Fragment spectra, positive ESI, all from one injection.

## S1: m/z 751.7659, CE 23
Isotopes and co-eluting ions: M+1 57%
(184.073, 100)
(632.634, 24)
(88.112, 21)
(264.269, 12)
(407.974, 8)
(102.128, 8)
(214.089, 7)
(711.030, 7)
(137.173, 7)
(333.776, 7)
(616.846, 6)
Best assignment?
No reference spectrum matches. No formula scored well. Retention time: 9.3 min.

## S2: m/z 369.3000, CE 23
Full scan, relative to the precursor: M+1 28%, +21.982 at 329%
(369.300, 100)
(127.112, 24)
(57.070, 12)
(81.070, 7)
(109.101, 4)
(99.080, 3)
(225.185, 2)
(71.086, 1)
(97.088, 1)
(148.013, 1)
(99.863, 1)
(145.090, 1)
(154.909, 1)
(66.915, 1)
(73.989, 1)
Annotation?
Ion formula probably C22H41O4+. Retention time: 9.4 min.
Peak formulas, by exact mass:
- 57.070 C4H9+
- 71.086 C5H11+
- 81.070 C6H9+
- 99.080 C6H11O+
- 109.101 C8H13+
- 127.112 C8H15O+
- 225.185 C14H25O2+
- 369.300 C22H41O4+ (precursor)

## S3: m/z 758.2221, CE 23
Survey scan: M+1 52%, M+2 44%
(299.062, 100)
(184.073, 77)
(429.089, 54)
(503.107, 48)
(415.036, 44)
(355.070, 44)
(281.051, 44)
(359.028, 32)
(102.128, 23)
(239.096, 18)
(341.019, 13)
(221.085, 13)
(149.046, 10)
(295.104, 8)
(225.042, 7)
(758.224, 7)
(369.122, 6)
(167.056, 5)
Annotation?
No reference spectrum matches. No formula scored well. Retention time: 9.2 min.

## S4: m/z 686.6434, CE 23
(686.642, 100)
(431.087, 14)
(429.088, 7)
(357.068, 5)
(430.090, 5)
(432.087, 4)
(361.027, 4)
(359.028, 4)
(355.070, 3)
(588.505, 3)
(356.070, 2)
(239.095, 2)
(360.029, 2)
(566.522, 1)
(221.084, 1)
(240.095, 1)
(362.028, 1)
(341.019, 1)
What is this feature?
Ion formula C43H85NNaO3+; adduct and structure open. This ion alone may not settle the call. The spectrum may be mixed. Retention time: 9.3 min.

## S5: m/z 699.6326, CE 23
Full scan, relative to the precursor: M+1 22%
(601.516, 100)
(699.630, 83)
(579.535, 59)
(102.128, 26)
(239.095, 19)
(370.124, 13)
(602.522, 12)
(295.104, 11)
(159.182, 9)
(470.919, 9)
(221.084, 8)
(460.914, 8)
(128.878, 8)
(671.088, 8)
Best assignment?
Ion formula probably C42H84NO6+. The selected precursor is its M+1 isotope peak. Retention time: 9.3 min.

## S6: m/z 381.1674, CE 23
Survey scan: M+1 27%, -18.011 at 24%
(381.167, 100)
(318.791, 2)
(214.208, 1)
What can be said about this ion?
Ion formula probably C21H26NaO5+. This ion alone may not settle the call. Retention time: 9.3 min.

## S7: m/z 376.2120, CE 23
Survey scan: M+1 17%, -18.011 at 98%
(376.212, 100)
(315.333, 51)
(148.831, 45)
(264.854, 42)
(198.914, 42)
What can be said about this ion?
Ion formula probably C21H30NO5+. A better scan would help confirm this. Some main peaks are unassigned, so the spectrum may be mixed. Retention time: 9.2 min.

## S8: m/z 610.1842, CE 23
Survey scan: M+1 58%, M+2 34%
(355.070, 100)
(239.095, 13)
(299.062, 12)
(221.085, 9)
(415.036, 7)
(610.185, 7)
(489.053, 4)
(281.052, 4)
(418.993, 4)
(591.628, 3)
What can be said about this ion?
Likely siloxane background ion. (p = 0.95). Retention time: 9.4 min.

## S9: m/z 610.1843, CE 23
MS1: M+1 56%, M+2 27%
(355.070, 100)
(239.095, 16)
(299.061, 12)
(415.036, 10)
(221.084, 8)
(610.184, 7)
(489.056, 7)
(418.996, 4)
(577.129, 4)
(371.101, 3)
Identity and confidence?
Likely siloxane background ion. (p = 0.95). Retention time: 9.2 min.

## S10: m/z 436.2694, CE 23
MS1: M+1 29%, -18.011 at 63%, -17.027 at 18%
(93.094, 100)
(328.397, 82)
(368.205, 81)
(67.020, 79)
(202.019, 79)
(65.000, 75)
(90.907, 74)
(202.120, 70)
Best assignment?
Ion formula probably C24H38NO6+. A better scan would help confirm this. Some main peaks are unassigned, so the spectrum may be mixed. Retention time: 9.2 min.

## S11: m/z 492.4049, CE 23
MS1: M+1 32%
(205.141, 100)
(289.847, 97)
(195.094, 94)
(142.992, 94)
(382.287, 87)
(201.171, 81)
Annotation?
Ion formula probably C30H54NO4+. A better scan would help confirm this. Some main peaks are unassigned, so the spectrum may be mixed. Retention time: 9.3 min.

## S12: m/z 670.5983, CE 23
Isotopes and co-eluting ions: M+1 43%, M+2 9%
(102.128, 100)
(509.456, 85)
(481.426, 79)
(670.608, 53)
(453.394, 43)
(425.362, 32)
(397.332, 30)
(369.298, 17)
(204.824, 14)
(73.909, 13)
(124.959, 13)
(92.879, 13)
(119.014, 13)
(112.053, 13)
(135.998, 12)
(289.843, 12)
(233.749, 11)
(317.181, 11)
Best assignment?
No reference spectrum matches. Tentative formulas, best first: C40H80NO6+, score 0.94. Under C40H80NO6+: assigned ions: 509.456 C32H61O4+, 481.426 C30H57O4+, 453.394 C28H53O4+, 425.362 C26H49O4+, 397.332 C24H45O4+. Retention time: 9.2 min.

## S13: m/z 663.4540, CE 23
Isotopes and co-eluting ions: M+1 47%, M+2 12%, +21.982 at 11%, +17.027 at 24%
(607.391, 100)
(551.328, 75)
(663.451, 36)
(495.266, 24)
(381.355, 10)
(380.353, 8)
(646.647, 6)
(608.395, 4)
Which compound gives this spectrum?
Likely Tris(2,4-di-tert-butylphenyl)phosphate, CC(C)(C)c1ccc(OP(=O)(Oc2ccc(C(C)(C)C)cc2C(C)(C)C)Oc2ccc(C(C)(C)C)cc2C(C)(C)C)c(C(C)(C)C)c1 (C42H63O4P, [M+H]+). Likely class: Organic phosphoric acids and derivatives. (p = 0.78). Retention time: 9.3 min.
Peak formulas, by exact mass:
- 495.266 C30H40O4P+
- 551.328 C34H48O4P+
- 607.391 C38H56O4P+
- 663.451 C42H64O4P+ (precursor)
Structure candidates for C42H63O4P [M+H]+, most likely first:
- Tris(2,4-di-tert-butylphenyl)phosphate, CC(C)(C)c1ccc(OP(=O)(Oc2ccc(C(C)(C)C)cc2C(C)(C)C)Oc2ccc(C(C)(C)C)cc2C(C)(C)C)c(C(C)(C)C)c1 (78%)
- something else (22%)

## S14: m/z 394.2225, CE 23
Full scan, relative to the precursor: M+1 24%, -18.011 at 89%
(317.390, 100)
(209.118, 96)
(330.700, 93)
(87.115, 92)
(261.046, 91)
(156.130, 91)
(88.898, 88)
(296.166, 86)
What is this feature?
Ion formula probably C21H32NO6+. This ion alone may not settle the call. Retention time: 9.4 min.

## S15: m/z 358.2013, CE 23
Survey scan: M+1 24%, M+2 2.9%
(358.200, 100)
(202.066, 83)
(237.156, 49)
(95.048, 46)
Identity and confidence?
Ion formula probably C21H28NO4+. A better scan would help confirm this. Retention time: 9.3 min.

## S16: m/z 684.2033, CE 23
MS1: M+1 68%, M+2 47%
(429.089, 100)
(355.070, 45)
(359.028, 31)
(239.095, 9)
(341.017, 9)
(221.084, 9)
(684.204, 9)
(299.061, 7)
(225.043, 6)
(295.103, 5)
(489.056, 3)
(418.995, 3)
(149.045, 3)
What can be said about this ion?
Likely siloxane background ion. (p = 0.95). Retention time: 9.3 min.

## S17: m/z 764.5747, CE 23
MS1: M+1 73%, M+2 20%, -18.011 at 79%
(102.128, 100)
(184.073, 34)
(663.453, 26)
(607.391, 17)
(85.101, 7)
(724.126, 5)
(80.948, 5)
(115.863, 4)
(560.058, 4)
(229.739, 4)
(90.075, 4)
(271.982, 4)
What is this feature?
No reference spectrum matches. No formula scored well. Retention time: 9.3 min.

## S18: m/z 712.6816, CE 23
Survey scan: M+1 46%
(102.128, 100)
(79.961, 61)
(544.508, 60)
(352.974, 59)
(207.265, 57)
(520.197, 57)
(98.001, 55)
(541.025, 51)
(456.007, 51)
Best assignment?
Ion formula C44H90NO5+; adduct and structure open. A better scan would help confirm this. Some main peaks are unassigned, so the spectrum may be mixed. Retention time: 9.2 min.

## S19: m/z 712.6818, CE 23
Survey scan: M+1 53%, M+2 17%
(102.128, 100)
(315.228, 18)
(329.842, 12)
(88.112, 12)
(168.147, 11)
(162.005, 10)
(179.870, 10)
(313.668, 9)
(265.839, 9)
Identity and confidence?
Ion C44H90NO5+, likely [M+H]+ of C44H89NO5; structure open. Likely class: Sphingolipids. A better scan would help confirm this. (p = 0.92). Retention time: 9.2 min.
Peak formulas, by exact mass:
- 88.112 C5H14N+
- 102.128 C6H16N+

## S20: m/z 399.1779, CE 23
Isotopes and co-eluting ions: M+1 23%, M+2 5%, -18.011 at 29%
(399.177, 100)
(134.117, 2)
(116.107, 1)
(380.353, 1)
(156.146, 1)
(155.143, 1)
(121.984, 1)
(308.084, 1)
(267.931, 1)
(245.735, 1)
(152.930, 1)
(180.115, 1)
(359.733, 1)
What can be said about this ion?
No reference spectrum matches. No formula scored well. Retention time: 9.2 min.

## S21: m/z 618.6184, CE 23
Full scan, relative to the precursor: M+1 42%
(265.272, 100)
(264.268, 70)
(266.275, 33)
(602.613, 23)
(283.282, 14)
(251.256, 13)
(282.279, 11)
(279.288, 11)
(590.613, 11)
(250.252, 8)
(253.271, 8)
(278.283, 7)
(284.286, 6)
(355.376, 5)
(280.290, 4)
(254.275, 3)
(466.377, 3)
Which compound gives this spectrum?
Ion formula probably C41H80NO2+. Some main peaks are unassigned, so the spectrum may be mixed. Retention time: 9.1 min.

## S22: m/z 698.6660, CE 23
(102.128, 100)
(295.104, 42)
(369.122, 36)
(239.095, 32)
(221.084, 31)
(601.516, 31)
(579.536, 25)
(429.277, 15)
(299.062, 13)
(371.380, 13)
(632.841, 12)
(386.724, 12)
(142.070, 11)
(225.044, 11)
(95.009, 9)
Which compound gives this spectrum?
Ion formula probably C43H88NO5+. The spectrum may be mixed. Retention time: 9.2 min.

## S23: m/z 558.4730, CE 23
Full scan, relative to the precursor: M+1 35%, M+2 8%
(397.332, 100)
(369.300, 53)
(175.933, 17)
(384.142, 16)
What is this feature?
Ion formula probably C32H64NO6+. Retention time: 9.3 min.
Peak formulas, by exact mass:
- 369.300 C22H41O4+
- 397.332 C24H45O4+

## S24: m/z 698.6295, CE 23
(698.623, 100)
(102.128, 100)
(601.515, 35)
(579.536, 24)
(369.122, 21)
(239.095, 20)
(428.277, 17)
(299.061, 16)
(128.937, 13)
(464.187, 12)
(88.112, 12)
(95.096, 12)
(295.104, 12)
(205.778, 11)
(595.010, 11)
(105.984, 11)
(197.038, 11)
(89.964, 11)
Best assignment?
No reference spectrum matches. No formula scored well. The spectrum may be mixed. Retention time: 9.2 min.

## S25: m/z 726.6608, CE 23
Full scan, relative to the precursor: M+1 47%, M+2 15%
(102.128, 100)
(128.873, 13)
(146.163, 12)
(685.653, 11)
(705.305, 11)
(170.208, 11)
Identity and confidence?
Ion formula probably C44H88NO6+. (p = 0.81). Retention time: 9.2 min.

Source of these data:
Sample origin: Homo sapiens
Acquired on: Thermo Orbitrap Exploris 240
Treatment: HCMV infection (TB40/E-GFP)
Material: cultured fibroblast cells
Strain: HFF-hTERT fibroblasts
Time: 24 hours post infection
Sample: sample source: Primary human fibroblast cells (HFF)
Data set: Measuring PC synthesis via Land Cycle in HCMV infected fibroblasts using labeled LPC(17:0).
